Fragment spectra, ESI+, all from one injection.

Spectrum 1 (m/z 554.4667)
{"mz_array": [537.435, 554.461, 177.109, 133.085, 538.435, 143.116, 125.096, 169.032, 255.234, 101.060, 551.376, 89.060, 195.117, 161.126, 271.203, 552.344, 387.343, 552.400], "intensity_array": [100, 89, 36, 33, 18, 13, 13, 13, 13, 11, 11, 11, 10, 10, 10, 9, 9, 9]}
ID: Tentative composition C29H64NO8+. This ion alone may not settle the call. Elutes at 7.5 min.
Annotated peaks: 554.461 C29H64NO8+ precursor; 538.435 C28H60NO8+ (CH4 lost); 537.435 C29H61O8+ (NH3 lost); 271.203 C19H27O+; 195.117 C15H15+; 125.096 C8H13O+; 101.060 C5H9O2+

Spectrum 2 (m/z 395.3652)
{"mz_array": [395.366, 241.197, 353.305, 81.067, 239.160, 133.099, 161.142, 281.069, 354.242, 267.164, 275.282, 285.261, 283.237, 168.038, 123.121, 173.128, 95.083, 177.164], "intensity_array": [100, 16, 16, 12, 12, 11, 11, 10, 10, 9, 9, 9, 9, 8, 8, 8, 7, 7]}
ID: Tentative composition C29H47+. This scan alone may not settle the call. Elutes at 7.1 min.

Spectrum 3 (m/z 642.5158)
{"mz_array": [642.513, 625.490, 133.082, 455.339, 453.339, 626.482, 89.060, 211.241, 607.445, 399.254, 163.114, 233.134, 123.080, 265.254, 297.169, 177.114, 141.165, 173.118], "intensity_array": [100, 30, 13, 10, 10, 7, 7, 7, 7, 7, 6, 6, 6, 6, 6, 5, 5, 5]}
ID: Tentative composition C33H72NO10+. This scan alone may not settle the call. Elutes at 7.5 min.

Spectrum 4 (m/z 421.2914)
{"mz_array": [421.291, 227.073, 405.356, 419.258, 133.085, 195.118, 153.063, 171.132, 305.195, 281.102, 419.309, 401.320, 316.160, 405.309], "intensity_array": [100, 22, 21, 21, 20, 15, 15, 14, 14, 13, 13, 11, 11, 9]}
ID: Tentative composition C23H42NaO5+. This ion alone may not settle the call. Elutes at 7.6 min.

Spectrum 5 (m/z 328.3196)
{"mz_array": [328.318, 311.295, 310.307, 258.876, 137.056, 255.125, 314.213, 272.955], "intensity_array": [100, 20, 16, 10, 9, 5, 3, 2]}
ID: Ion formula C20H42NO2+; adduct and structure open. Elutes at 7.4 min.

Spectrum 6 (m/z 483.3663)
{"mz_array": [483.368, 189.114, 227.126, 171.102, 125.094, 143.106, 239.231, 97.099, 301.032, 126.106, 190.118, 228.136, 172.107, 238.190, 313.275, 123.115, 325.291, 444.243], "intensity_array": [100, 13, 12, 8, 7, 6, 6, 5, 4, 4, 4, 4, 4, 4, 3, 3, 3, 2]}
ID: Tentative composition C28H51O6+. Possibly formed in the source. Elutes at 7.7 min.

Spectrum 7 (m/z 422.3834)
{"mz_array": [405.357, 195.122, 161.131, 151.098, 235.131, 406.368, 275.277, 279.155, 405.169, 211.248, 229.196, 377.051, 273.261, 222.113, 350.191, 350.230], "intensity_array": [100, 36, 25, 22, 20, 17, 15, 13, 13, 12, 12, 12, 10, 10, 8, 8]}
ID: Ion C23H52NO5+, likely [M+NH4]+ of C23H48O5; structure open. Elutes at 7.6 min.
Ranked candidates for C23H48O5 [M+NH4]+: 2-[2-[2-(2-pentadecoxyethoxy)ethoxy]ethoxy]ethanol, CCCCCCCCCCCCCCCOCCOCCOCCOCCO: 46%; not listed: 54%
Annotated peaks: 405.357 C23H49O5+ (NH3 lost); 229.196 C17H25+; 195.122 C8H19O5+; 161.131 C12H17+

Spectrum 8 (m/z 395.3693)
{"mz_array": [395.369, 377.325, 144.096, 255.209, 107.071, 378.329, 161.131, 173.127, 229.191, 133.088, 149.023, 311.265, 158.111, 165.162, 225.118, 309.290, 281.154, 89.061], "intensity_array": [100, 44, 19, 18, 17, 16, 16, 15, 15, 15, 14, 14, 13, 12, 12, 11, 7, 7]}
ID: Tentative composition C29H47+. This scan alone may not settle the call. Much of the strong signal is not assigned to this ion. Elutes at 7.0 min.

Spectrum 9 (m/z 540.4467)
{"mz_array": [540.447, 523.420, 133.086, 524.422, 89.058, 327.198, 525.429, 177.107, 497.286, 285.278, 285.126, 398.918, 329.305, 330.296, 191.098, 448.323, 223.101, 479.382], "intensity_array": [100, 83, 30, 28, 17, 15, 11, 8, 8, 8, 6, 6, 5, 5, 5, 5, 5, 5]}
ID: Ion C28H62NO8+, likely [M+NH4]+ of C28H58O8; structure open. This scan alone may not settle the call. Elutes at 7.2 min.
Ranked candidates for C28H58O8 [M+NH4]+: CCCCCCCCCCCCCCOCCOCCOCCOCCOCCOCCOCCO: 24%; not listed: 76%
Annotated peaks: 540.447 C28H62NO8+ precursor; 523.420 C28H59O8+ (NH3 lost); 285.278 C18H37O2+

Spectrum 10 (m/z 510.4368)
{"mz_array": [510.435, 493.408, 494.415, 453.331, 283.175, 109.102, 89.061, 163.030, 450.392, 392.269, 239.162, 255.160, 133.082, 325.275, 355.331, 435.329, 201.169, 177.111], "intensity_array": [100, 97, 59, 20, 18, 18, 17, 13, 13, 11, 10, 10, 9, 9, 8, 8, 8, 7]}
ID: Tentatively CCCCCCCCCCCCCCCOCCOCCOCCOCCOCCOCCO or a related isomer (C27H56O7, [M+NH4]+). This scan alone may not settle the call. Elutes at 7.6 min.
Ranked candidates for C27H56O7 [M+NH4]+: CCCCCCCCCCCCCCCOCCOCCOCCOCCOCCOCCO: 58%; not listed: 42%
Annotated peaks: 510.435 C27H60NO7+ precursor; 493.408 C27H57O7+ (NH3 lost); 283.175 C12H27O7+; 255.160 C14H23O4+; 109.102 C8H13+

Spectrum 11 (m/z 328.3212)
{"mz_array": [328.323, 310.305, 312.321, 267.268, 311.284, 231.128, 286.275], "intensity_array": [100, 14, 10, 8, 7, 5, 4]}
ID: Tentative composition C20H42NO2+. Elutes at 7.4 min.

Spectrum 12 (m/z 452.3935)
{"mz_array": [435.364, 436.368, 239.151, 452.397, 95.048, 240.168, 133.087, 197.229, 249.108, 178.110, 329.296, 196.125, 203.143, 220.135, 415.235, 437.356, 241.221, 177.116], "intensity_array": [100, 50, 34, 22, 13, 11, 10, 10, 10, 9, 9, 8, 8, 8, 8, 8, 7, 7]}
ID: Tentative composition C24H54NO6+. This ion alone may not settle the call. Elutes at 7.3 min.

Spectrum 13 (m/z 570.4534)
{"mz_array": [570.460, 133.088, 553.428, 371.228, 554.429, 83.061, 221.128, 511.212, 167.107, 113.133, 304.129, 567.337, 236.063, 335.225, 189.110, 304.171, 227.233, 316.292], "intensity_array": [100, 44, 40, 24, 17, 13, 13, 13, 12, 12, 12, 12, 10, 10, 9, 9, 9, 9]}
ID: Neutral losses: NH3 to 553.428. Fragments with one fitting formula: 113.133 C8H17+, 83.061 C4H7N2+. No formula scored well. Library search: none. Elutes at 6.9 min.

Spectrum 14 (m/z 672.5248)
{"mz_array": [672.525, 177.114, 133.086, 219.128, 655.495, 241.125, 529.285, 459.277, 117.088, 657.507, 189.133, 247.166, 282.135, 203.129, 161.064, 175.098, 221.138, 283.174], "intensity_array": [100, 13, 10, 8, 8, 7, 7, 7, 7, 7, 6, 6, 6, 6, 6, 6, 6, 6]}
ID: Tentative composition C34H74NO11+. This scan alone may not settle the call. Elutes at 7.2 min.

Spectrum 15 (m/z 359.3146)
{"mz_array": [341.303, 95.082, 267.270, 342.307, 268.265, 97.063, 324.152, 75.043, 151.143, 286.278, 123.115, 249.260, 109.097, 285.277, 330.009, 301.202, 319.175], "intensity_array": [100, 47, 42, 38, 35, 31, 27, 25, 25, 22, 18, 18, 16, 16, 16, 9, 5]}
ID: Probably MG 18:0, C21H42O4, as [M+H]+. Much of the strong signal is not assigned to this ion. Elutes at 7.7 min.

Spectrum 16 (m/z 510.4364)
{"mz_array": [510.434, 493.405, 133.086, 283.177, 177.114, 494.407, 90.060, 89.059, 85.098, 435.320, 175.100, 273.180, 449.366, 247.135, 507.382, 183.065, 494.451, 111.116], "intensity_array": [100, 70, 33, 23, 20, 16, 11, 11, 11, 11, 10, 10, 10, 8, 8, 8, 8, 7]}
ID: Tentative composition C27H60NO7+. This ion alone may not settle the call. Elutes at 7.5 min.

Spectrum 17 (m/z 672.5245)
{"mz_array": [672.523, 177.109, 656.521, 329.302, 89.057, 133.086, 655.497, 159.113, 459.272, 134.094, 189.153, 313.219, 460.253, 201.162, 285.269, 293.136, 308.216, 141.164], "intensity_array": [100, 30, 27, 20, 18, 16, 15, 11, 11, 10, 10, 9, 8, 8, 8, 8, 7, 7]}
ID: Tentative composition C34H74NO11+. This scan alone may not settle the call. Elutes at 7.2 min.

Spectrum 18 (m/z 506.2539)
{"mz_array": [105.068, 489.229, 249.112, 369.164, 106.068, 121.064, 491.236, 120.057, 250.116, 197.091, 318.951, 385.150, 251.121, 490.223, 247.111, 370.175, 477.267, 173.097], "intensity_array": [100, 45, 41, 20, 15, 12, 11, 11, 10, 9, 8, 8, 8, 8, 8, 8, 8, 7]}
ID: Ion formula C30H36NO6+; adduct and structure open. This scan alone may not settle the call. Much of the strong signal is not assigned to this ion. Elutes at 6.9 min.

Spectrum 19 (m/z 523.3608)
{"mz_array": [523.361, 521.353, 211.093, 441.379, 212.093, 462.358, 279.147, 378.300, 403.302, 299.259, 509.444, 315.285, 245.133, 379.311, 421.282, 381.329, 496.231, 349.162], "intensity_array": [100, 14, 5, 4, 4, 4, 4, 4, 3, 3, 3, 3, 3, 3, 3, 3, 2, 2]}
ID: Tentative composition C28H52NaO7+. This scan alone may not settle the call. Elutes at 7.6 min.

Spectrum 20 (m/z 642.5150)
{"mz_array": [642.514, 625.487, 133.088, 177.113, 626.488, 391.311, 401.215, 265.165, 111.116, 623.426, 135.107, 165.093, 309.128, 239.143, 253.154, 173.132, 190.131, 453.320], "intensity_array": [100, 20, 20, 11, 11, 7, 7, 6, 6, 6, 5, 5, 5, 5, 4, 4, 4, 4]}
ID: Tentative composition C33H72NO10+. Elutes at 7.5 min.

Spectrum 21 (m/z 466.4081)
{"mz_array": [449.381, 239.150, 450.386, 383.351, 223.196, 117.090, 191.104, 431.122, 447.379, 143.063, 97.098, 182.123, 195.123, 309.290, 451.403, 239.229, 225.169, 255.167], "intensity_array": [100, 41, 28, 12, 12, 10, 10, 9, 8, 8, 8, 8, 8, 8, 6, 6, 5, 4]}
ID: Tentatively CCCCCCCCCCCCCCCOCCOCCOCCOCCOCCO or a related isomer (C25H52O6, [M+NH4]+). This scan alone may not settle the call. Elutes at 7.6 min.
Ranked candidates for C25H52O6 [M+NH4]+: CCCCCCCCCCCCCCCOCCOCCOCCOCCOCCO: 52%; not listed: 48%
Annotated peaks: 449.381 C25H53O6+ (NH3 lost); 383.351 C24H47O3+ (CH9NO3 lost); 239.150 C10H23O6+; 195.123 C8H19O5+; 117.090 C6H13O2+

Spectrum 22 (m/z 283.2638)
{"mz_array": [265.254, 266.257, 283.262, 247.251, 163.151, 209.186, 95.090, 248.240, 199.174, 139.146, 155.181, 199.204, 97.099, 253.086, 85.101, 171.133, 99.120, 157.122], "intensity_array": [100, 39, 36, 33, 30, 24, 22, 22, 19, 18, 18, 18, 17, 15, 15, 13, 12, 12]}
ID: Ion C18H35O2+, likely [M+H]+ of C18H34O2; structure open. Much of the strong signal is not assigned to this ion. Elutes at 7.6 min.

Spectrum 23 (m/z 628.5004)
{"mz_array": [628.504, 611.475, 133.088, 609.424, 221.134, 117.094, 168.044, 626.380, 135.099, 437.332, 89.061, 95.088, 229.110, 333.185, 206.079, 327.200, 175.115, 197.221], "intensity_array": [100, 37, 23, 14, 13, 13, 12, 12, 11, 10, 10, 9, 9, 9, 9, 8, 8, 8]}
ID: Tentative composition C32H70NO10+. Elutes at 7.2 min.

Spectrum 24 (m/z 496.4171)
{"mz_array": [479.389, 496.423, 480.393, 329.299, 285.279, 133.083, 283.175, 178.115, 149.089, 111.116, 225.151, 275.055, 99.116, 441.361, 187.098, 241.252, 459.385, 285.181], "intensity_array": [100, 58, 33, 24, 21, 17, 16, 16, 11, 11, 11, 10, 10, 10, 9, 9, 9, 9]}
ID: Neutral losses: NH3 to 479.389. Fragments with one fitting formula: 111.116 C8H15+, 99.116 C7H15+. Candidate ion formulas, none certain: C33H54NO2+ (55% of fragment height). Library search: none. Elutes at 7.2 min.

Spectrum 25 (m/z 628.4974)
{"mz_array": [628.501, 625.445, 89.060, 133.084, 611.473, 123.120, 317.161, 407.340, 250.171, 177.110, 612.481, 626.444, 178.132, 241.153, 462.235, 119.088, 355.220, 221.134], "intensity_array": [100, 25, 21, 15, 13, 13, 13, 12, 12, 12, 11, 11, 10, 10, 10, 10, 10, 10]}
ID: Tentative composition C32H70NO10+. Elutes at 7.2 min.

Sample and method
Organism: Homo sapiens
Instrument: maXis
Preparation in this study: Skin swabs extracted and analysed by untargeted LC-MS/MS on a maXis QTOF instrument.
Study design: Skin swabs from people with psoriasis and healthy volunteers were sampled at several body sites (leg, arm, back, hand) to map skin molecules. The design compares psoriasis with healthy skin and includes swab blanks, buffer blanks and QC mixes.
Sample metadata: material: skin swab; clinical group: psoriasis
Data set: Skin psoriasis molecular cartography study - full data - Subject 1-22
Keywords: Skin, Psoriasis
Accession: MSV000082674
